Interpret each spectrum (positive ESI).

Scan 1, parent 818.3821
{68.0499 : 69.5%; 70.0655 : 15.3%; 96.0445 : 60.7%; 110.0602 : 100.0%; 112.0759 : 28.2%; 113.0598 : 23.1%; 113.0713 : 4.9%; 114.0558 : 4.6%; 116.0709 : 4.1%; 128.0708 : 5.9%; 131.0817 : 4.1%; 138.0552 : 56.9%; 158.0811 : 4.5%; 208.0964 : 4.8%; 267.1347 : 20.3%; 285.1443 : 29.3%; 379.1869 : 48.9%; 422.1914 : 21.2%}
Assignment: Fragments with one fitting formula: 70.0655 C4H8N+, 68.0499 C4H6N+. Commonly read as 70.0655 (proline immonium), though other structures fit. No confident formula. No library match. Retention time: 312 s.

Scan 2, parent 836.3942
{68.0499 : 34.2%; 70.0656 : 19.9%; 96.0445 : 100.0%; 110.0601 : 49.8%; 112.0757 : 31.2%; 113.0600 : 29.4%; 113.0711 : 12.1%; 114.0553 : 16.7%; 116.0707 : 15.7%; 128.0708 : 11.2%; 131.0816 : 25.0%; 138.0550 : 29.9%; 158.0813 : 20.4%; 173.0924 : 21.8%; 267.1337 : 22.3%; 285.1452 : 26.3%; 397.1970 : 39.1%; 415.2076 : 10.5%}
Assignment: Fragments with one fitting formula: 116.0707 C5H10NO2+, 114.0553 C5H8NO2+, 70.0656 C4H8N+, 68.0499 C4H6N+. Commonly read as 70.0656 (proline immonium), though other structures fit. No confident formula. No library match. Retention time: 286 s.

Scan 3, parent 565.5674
{61.0765 : 3.1%; 281.2953 : 29.3% [C18H37N2+]; 282.2792 : 100.0% [C18H36NO+]; 299.3057 : 18.8% [C18H39N2O+]; 309.3262 : 26.8% [C20H41N2+]; 310.3103 : 95.7% [C20H40NO+]; 327.3375 : 17.1% [C20H43N2O+]; 565.5673 : 77.4% [C36H73N2O2+ precursor]}
Assignment: [M+H]+ of C36H72N2O2; probably N-[2-(hexadecanoylamino)ethyl]octadecanamide, CCCCCCCCCCCCCCCCCC(=O)NCCNC(=O)CCCCCCCCCCCCCCC or a near isomer. Likely class: Fatty Acyls. Estimated probability 0.73. Retention time: 644 s.
Possible structures for C36H72N2O2 [M+H]+ (probability): 0.73 N-[2-(hexadecanoylamino)ethyl]octadecanamide, CCCCCCCCCCCCCCCCCC(=O)NCCNC(=O)CCCCCCCCCCCCCCC | 0.27 other

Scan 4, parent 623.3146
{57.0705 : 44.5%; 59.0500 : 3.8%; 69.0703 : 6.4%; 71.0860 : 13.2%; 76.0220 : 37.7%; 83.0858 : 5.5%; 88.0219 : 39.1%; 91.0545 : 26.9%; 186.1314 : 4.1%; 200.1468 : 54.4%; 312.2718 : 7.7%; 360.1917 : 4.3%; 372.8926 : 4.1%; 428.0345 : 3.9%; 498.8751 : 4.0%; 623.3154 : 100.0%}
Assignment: Fragments with one fitting formula: 91.0545 C7H7+, 83.0858 C6H11+, 71.0860 C5H11+, 69.0703 C5H9+, 59.0500 C3H7O+, 57.0705 C4H9+. Commonly read as 91.0545 (benzyl or tropylium), though other structures fit. No confident formula. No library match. Retention time: 676 s.

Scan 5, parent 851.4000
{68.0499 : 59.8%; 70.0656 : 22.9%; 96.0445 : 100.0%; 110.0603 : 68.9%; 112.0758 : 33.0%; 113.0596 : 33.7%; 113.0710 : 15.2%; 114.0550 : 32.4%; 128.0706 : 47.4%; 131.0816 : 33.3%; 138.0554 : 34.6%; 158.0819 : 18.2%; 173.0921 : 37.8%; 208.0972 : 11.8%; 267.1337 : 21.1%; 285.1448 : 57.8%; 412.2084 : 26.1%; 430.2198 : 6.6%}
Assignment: Fragments with one fitting formula: 70.0656 C4H8N+, 68.0499 C4H6N+. Commonly read as 70.0656 (proline immonium), though other structures fit. No confident formula. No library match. Retention time: 284 s.

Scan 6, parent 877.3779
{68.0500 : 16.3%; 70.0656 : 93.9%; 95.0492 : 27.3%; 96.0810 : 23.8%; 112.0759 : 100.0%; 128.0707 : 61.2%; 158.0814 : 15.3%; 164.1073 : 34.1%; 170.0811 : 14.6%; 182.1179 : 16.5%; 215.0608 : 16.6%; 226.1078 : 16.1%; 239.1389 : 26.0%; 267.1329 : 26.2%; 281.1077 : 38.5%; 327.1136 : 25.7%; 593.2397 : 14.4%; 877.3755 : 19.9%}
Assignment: Fragments with one fitting formula: 96.0810 C6H10N+, 70.0656 C4H8N+, 68.0500 C4H6N+. Commonly read as 70.0656 (proline immonium), though other structures fit. No confident formula. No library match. Retention time: 231 s.

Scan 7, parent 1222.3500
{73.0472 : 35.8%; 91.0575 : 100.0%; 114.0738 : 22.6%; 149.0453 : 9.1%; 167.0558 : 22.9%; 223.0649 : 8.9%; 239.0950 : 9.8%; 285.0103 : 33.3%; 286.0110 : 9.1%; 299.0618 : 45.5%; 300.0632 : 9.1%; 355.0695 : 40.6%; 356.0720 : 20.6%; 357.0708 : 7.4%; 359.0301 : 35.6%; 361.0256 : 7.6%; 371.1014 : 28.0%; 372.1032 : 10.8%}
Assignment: Likely siloxane background ion. Estimated probability 0.95. Retention time: 677 s.

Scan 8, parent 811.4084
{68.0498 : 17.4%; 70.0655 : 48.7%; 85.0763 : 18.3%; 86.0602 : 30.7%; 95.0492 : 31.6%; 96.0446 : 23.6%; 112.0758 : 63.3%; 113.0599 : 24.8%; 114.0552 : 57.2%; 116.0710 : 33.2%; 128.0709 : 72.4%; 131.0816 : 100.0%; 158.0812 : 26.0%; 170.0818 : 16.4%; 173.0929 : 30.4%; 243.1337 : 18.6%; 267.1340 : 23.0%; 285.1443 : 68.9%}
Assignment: Fragments with one fitting formula: 116.0710 C5H10NO2+, 114.0552 C5H8NO2+, 86.0602 C4H8NO+, 85.0763 C4H9N2+, 70.0655 C4H8N+, 68.0498 C4H6N+. Commonly read as 70.0655 (proline immonium), though other structures fit. No confident formula. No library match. Retention time: 234 s.

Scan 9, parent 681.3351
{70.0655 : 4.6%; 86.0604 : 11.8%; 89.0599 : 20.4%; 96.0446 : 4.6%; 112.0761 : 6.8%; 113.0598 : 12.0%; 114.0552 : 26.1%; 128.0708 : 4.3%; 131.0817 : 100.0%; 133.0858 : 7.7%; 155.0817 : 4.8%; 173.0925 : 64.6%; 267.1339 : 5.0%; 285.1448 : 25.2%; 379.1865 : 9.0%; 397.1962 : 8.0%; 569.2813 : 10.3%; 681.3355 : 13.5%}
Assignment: Fragments with one fitting formula: 114.0552 C5H8NO2+, 89.0599 C4H9O2+, 86.0604 C4H8NO+. Commonly read as 89.0599 (polyethylene glycol unit), though other structures fit. No confident formula. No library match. Retention time: 300 s.

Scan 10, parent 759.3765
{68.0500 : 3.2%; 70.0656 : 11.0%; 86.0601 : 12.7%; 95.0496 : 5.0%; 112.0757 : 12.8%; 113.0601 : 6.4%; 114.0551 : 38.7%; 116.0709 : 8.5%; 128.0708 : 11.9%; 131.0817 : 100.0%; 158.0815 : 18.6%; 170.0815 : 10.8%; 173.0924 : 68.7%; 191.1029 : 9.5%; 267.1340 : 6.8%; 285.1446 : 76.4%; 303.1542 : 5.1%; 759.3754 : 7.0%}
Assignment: Fragments with one fitting formula: 116.0709 C5H10NO2+, 114.0551 C5H8NO2+, 86.0601 C4H8NO+, 70.0656 C4H8N+. No confident formula. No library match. Retention time: 253 s.

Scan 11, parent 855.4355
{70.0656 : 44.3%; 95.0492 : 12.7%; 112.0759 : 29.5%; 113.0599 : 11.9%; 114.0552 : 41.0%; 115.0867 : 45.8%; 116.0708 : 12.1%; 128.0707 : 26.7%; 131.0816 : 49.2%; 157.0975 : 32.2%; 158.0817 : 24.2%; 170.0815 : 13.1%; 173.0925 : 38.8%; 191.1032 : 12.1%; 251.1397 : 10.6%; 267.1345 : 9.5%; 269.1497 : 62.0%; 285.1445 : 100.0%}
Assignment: Fragments with one fitting formula: 116.0708 C5H10NO2+, 115.0867 C5H11N2O+, 114.0552 C5H8NO2+, 70.0656 C4H8N+. Commonly read as 70.0656 (proline immonium), though other structures fit. No confident formula. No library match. Retention time: 251 s.

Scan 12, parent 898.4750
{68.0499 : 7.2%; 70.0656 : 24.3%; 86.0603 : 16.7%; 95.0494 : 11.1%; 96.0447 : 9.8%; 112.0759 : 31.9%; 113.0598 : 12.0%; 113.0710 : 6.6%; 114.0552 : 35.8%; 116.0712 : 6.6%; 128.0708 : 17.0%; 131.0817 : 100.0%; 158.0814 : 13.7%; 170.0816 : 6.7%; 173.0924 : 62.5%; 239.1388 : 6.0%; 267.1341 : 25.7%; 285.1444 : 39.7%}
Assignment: Fragments with one fitting formula: 116.0712 C5H10NO2+, 114.0552 C5H8NO2+, 86.0603 C4H8NO+, 70.0656 C4H8N+, 68.0499 C4H6N+. Commonly read as 70.0656 (proline immonium), though other structures fit. No confident formula. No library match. Retention time: 271 s.

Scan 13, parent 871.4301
{70.0655 : 15.3% [C4H8N+]; 86.0602 : 13.6% [C4H8NO+]; 96.0444 : 6.7% [C5H6NO+]; 112.0758 : 14.6% [C6H10NO+]; 113.0600 : 8.3% [C6H9O2+]; 114.0551 : 44.0% [C5H8NO2+]; 116.0708 : 8.8% [C5H10NO2+]; 128.0708 : 19.8% [C6H10NO2+]; 131.0817 : 100.0% [C5H11N2O2+]; 155.0819 : 4.3% [C7H11N2O2+]; 158.0814 : 17.4% [C7H12NO3+]; 170.0812 : 9.4% [C8H12NO3+]; 173.0923 : 70.8% [C7H13N2O3+]; 191.1030 : 12.1%; 267.1341 : 10.2%; 285.1445 : 78.1%; 303.1548 : 7.8%; 569.2850 : 6.0%}
Assignment: Ion C39H63N6O16+, likely [M+H]+ of C39H62N6O16; structure open. Estimated probability 0.78. Retention time: 253 s.
Possible structures for C39H62N6O16 [M+H]+ (probability): 0.18 CC(=O)NC(CCCN(O)C(=O)C=C(C)CCOC(=O)C(CCCN(O)C(=O)C=C(C)CCOC(=O)C(CCCN(O)C(=O)C=C(C)CCO)NC(C)=O)NC(C)=O)C(=O)O (in silico) | 0.82 other

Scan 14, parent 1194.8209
{58.9757 : 4.7%; 107.0494 : 10.5% [C7H7O+]; 149.0615 : 7.6% [C9H9O2+]; 163.1123 : 42.0% [C11H15O+]; 213.9880 : 5.8%; 219.1754 : 100.0% [C15H23O+]}
Assignment: [M+NH4]+ of C73H108O12; best candidate, uncertain: Antioxidant 1010, CC(C)(C)c1cc(CCC(=O)OCC(COC(=O)CCc2cc(C(C)(C)C)c(O)c(C(C)(C)C)c2)(COC(=O)CCc2cc(C(C)(C)C)c(O)c(C(C)(C)C)c2)COC(=O)CCc2cc(C(C)(C)C)c(O)c(C(C)(C)C)c2)cc(C(C)(C)C)c1O. Likely class: Carboxylic acids and derivatives. Estimated probability 0.68. Retention time: 693 s.
Possible structures for C73H108O12 [M+NH4]+ (probability): 0.68 Antioxidant 1010, CC(C)(C)c1cc(CCC(=O)OCC(COC(=O)CCc2cc(C(C)(C)C)c(O)c(C(C)(C)C)c2)(COC(=O)CCc2cc(C(C)(C)C)c(O)c(C(C)(C)C)c2)COC(=O)CCc2cc(C(C)(C)C)c(O)c(C(C)(C)C)c2)cc(C(C)(C)C)c1O | 0.32 other

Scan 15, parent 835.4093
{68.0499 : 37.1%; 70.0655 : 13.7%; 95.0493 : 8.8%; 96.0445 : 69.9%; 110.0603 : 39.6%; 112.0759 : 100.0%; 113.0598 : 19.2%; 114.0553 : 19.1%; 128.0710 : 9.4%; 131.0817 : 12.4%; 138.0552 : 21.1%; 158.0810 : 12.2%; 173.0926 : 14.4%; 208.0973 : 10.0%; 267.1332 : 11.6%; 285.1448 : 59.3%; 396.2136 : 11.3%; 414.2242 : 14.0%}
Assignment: Fragments with one fitting formula: 114.0553 C5H8NO2+, 70.0655 C4H8N+, 68.0499 C4H6N+. No confident formula. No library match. Retention time: 283 s.

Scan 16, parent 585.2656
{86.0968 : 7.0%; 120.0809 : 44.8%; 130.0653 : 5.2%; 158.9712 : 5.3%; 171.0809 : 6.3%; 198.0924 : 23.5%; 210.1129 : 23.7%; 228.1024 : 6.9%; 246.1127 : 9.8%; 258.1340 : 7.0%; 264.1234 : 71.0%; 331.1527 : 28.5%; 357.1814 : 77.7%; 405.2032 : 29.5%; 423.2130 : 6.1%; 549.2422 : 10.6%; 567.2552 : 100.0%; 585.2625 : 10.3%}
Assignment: Mass differences fit H2O to 567.2552, 2 H2O to 549.2422, C6H12O6 to 405.2032. Fragments with one fitting formula: 130.0653 C9H8N+, 86.0968 C5H12N+. Candidate ion formulas, none certain: C27H41N2O12+ 0.41. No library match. Retention time: 246 s.

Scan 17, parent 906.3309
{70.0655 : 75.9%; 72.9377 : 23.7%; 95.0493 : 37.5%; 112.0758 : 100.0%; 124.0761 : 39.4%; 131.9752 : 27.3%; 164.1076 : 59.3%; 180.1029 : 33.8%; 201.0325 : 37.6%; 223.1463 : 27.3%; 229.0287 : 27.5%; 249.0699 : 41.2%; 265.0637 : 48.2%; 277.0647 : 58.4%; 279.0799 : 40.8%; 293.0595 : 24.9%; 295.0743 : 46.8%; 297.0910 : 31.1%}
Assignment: Fragments with one fitting formula: 70.0655 C4H8N+. Commonly read as 70.0655 (proline immonium), though other structures fit. No confident formula. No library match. Retention time: 253 s.

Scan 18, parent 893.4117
{70.0656 : 15.3% [C4H8N+]; 74.9482 : 5.4%; 128.0708 : 14.8% [C6H10NO2+]; 136.0371 : 49.3% [C5H7NNaO2+]; 170.1366 : 7.2% [C5H17N5Na+]; 180.0643 : 32.4%; 197.1287 : 15.9%; 267.2962 : 8.1%; 295.0237 : 7.2%; 307.1270 : 100.0%; 325.1383 : 9.7%; 358.6791 : 7.9%; 530.0481 : 8.4% [C16H17N3NaO16+]; 565.0381 : 7.8%}
Assignment: Ion C39H62N6NaO16+, likely [M+Na]+ of C39H62N6O16; structure open. Another ion of the same compound would help confirm this. Estimated probability 0.74. Retention time: 254 s.

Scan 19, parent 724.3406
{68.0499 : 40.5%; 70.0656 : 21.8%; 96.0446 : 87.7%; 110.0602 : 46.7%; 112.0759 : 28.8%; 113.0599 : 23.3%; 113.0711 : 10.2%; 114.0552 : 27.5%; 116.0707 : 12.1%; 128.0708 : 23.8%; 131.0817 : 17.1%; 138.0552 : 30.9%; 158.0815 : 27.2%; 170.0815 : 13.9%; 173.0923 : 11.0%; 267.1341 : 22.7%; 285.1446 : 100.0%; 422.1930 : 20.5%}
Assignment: Fragments with one fitting formula: 116.0707 C5H10NO2+, 114.0552 C5H8NO2+, 113.0711 C5H9N2O+, 70.0656 C4H8N+, 68.0499 C4H6N+. Commonly read as 70.0656 (proline immonium), though other structures fit. No confident formula. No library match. Retention time: 229 s.

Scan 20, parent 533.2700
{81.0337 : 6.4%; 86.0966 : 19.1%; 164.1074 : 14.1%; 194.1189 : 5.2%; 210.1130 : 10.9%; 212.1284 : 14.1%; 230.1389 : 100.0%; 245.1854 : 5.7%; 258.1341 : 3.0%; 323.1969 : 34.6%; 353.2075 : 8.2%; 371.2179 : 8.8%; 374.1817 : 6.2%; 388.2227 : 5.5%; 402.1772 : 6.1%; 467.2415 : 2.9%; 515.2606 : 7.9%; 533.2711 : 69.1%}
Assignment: Fragments with one fitting formula: 86.0966 C5H12N+. Commonly read as 86.0966 (leucine or isoleucine immonium), though other structures fit. Candidate ion formulas, none certain: C24H41N2O11+ 0.22. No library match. Retention time: 234 s.

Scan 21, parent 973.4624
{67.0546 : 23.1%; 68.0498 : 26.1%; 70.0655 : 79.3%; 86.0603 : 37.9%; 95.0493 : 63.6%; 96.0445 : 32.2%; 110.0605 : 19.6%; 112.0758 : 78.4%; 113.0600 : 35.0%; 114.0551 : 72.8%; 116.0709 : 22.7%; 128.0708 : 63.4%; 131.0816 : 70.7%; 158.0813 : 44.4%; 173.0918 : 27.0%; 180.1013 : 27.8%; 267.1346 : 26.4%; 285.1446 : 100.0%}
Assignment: Fragments with one fitting formula: 116.0709 C5H10NO2+, 114.0551 C5H8NO2+, 86.0603 C4H8NO+, 70.0655 C4H8N+, 68.0498 C4H6N+, 67.0546 C5H7+. Commonly read as 70.0655 (proline immonium), though other structures fit. No confident formula. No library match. Retention time: 228 s.

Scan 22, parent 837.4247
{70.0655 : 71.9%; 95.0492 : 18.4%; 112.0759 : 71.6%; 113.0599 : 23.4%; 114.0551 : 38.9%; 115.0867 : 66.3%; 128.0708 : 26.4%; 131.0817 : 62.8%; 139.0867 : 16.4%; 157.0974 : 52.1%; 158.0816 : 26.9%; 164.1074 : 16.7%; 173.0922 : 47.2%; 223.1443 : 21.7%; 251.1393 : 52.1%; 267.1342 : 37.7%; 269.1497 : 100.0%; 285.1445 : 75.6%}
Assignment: Fragments with one fitting formula: 115.0867 C5H11N2O+, 114.0551 C5H8NO2+, 70.0655 C4H8N+. Commonly read as 70.0655 (proline immonium), though other structures fit. No confident formula. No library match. Retention time: 270 s.

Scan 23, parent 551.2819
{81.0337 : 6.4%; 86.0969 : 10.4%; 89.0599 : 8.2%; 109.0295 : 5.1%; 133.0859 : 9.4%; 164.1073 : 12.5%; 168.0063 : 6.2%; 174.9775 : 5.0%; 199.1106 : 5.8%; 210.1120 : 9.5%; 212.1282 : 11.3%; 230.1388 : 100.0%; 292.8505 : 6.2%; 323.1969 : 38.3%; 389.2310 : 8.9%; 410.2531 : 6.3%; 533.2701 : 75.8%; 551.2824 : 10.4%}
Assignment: Mass differences fit H2O to 533.2701. Fragments with one fitting formula: 89.0599 C4H9O2+, 86.0969 C5H12N+. Candidate ion formulas, none certain: C24H43N2O12+ 0.35. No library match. Retention time: 230 s.

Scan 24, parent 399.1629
{127.0365 : 0.7% [C4H8NaO3+]; 195.0631 : 2.7% [C8H12NaO4+]; 209.0787 : 12.5% [C9H14NaO4+]; 213.0736 : 10.4% [C8H14NaO5+]; 295.1152 : 15.3%; 299.1100 : 5.4% [C12H20NaO7+]; 399.1631 : 100.0% [C17H28NaO9+ precursor]}
Assignment: Ion formula probably C17H28NaO9+. Estimated probability 0.79. Retention time: 347 s.

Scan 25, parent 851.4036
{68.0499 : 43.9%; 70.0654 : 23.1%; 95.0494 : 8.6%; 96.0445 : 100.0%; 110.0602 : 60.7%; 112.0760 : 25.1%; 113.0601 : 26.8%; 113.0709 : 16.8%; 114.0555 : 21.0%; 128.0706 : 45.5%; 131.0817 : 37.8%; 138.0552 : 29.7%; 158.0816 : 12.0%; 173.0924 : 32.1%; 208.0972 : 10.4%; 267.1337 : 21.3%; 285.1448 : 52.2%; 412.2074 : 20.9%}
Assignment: Fragments with one fitting formula: 114.0555 C5H8NO2+, 70.0654 C4H8N+, 68.0499 C4H6N+. Commonly read as 70.0654 (proline immonium), though other structures fit. No confident formula. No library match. Retention time: 255 s.

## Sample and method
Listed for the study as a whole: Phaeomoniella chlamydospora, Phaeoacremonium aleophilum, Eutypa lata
MS platform: Q Exactive
This injection: material: fungal culture extract
Data set: Fungal Siderophores
